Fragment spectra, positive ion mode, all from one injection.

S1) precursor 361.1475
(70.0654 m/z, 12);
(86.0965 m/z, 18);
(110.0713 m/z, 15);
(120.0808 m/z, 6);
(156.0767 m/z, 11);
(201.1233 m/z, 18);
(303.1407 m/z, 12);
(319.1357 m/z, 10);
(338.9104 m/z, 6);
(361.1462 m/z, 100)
Fragments with one fitting formula: 156.0767 C6H10N3O2+, 120.0808 C8H10N+, 110.0713 C5H8N3+, 86.0965 C5H12N+, 70.0654 C4H8N+. No confident formula. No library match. RT = 159 s

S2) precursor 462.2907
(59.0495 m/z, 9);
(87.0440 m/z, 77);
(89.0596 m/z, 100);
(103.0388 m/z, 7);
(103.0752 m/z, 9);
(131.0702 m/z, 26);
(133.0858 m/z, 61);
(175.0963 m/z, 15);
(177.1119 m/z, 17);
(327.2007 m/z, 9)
Tentatively OCCOCCOCCOCCOCCOCCOCCOCCOCCOCO or a related isomer (C19H40O11, [M+NH4]+). Confidence 0.51. RT = 160 s.
Peak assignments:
  59.0495: C3H7O+
  87.0440: C4H7O2+
  89.0596: C4H9O2+
  103.0388: C4H7O3+
  103.0752: C5H11O2+
  131.0702: C6H11O3+
  175.0963: C8H15O4+
  177.1119: C8H17O4+
  327.2007: C14H31O8+

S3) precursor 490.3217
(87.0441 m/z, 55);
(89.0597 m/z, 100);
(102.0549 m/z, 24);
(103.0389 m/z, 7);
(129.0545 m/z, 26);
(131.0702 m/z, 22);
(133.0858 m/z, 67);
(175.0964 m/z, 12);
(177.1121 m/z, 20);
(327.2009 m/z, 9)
Tentative composition C21H48NO11+. Class: Organooxygen compounds. Confidence 0.85. RT = 160 s.
Peak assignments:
  87.0441: C4H7O2+
  89.0597: C4H9O2+
  103.0389: C4H7O3+
  129.0545: C6H9O3+
  131.0702: C6H11O3+
  175.0964: C8H15O4+
  177.1121: C8H17O4+
  327.2009: C14H31O8+

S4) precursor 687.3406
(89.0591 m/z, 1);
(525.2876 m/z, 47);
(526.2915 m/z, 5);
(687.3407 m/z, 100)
Likely formula C28H56O17 ([M+Na]+, ion C28H56NaO17+). Confidence 0.78. RT = 161 s.
Peak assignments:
  525.2876: C22H46NaO12+
  687.3407: C28H56NaO17+ (precursor)
Candidates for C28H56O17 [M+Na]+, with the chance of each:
  OCCOCCOCCOCCOCCOCCOCCOCCOCCOCCOCCOC1OC(CO)C(O)C(O)C1O (in silico) (0.18)
  not listed (0.82)

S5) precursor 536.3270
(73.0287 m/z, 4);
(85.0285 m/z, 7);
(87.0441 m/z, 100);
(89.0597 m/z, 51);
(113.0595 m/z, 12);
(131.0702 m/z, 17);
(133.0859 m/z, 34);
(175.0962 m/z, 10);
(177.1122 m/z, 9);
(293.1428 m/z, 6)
Likely formula C22H46O13 ([M+NH4]+, ion C22H50NO13+). Confidence 0.83. RT = 161 s.
Peak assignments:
  85.0285: C4H5O2+
  87.0441: C4H7O2+
  89.0597: C4H9O2+
  113.0595: C6H9O2+
  131.0702: C6H11O3+
  175.0962: C8H15O4+
  177.1122: C8H17O4+

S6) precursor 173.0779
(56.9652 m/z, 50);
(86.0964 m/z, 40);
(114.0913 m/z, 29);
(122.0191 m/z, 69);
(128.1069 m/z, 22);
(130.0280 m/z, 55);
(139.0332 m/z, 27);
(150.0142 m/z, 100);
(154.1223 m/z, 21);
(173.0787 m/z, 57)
No confident formula. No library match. RT = 161 s

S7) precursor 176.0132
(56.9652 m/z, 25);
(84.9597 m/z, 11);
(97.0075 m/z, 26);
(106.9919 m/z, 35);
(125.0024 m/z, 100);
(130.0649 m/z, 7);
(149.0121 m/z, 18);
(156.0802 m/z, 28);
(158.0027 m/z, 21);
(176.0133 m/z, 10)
Probably not a sample metabolite as such: calcium adduct ion, CaC6H6N3O+. Confidence 0.83. RT = 161 s

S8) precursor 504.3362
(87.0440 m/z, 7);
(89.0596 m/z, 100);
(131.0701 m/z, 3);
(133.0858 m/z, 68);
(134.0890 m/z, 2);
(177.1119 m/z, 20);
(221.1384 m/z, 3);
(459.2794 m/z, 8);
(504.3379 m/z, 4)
Tentatively CCOCCOCCOCCOCCOCCOCCOCCOCCOCCOCCO (C22H46O11, [M+NH4]+). Class: Organooxygen compounds. Confidence 0.64. RT = 163 s.
Peak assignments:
  87.0440: C4H7O2+
  89.0596: C4H9O2+
  177.1119: C8H17O4+
  459.2794: C20H43O11+
  504.3379: C22H50NO11+ (precursor)
Candidates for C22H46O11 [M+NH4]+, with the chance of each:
  CCOCCOCCOCCOCCOCCOCCOCCOCCOCCOCCO (0.64)
  OCCOCCOCCOCCOCCCCOCCOCCOCCOCCOCCO (0.03)
  not listed (0.33)

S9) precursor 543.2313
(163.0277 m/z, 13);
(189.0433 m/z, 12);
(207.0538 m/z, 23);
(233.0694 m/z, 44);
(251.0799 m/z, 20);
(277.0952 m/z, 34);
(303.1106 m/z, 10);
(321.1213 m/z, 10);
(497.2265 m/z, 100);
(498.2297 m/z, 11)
Tentative composition C26H36N2NaO9+. This ion alone may not settle the call. Confidence 0.69. RT = 164 s.
Peak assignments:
  233.0694: C13H10N2NaO+
  251.0799: C13H12N2NaO2+
  277.0952: C15H14N2NaO2+
  303.1106: C17H16N2NaO2+
  321.1213: C17H18N2NaO3+
  497.2265: C25H34N2NaO7+

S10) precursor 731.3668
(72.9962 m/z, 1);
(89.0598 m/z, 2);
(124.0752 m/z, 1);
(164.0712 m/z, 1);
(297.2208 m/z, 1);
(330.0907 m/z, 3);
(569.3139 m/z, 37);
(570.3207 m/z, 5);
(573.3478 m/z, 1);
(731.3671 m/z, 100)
Likely formula C30H60O18 ([M+Na]+, ion C30H60NaO18+). This scan alone may not settle the call. Confidence 0.71. RT = 168 s.
Peak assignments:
  89.0598: C4H9O2+
  569.3139: C24H50NaO13+
  731.3671: C30H60NaO18+ (precursor)
Candidates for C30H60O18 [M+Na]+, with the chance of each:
  OCCOCCOCCOCCOCCOCCOCCOCCOCCOCCOCCOCCOC1OC(CO)C(O)C(O)C1O (in silico) (0.10)
  not listed (0.90)

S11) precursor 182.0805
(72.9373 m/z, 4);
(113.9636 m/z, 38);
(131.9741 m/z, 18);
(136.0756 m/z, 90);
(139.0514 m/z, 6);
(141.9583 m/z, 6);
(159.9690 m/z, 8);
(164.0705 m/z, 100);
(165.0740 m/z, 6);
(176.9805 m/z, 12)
Likely formula C9H11NO3 ([M+H]+, ion C9H12NO3+). Confidence 0.88. RT = 169 s.
Peak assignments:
  136.0756: C8H10NO+
  164.0705: C9H10NO2+

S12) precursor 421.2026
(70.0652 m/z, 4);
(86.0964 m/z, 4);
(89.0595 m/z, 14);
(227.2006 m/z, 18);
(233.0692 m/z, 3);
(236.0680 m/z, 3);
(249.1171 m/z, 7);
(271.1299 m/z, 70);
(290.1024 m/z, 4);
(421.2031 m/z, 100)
Likely formula C17H34O10 ([M+Na]+, ion C17H34NaO10+). This ion alone may not settle the call. Confidence 0.81. RT = 170 s.
Peak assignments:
  89.0595: C4H9O2+
  227.2006: C14H27O2+
  421.2031: C17H34NaO10+ (precursor)

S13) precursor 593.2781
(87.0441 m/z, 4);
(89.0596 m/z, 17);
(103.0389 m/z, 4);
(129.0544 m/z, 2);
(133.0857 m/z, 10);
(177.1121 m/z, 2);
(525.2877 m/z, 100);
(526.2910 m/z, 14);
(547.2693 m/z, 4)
Fragments with one fitting formula: 89.0596 C4H9O2+. Ranked ion formulas (unconfirmed): C31H45O9S+, score 0.55. If right, neutral C31H44O9S, [M+H]+. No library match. RT = 172 s

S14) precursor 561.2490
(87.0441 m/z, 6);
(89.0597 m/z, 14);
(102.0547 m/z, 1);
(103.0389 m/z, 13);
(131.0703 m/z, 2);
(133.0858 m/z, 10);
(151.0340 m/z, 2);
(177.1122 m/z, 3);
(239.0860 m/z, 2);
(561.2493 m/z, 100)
Ranked ion formulas (unconfirmed): C21H41N2O15+, score 0.60. Under C21H41N2O15+: fragment formulas: 177.1122 C8H17O4+, 151.0340 C3H7N2O5+, 131.0703 C6H11O3+, 103.0389 C4H7O3+, 102.0547 C4H8NO2+, 89.0597 C4H9O2+, 87.0441 C4H7O2+. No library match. RT = 173 s

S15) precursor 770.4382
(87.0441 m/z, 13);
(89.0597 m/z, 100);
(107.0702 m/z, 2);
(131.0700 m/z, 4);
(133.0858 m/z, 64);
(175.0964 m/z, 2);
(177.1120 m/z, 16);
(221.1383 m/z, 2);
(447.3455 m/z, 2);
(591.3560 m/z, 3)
Fragments with one fitting formula: 89.0597 C4H9O2+, 87.0441 C4H7O2+. No confident formula. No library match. RT = 173 s

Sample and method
Sample origin: Homo sapiens
Acquired on: Q Exactive
Study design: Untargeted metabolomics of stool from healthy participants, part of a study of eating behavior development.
Method: C18 RP-UHPLC, Q Exactive, positive mode
Extract: ethanol-water (9:1)
Material: stool
Clinical group: healthy
Data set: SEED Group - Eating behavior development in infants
Tags: Metabolomics
Repository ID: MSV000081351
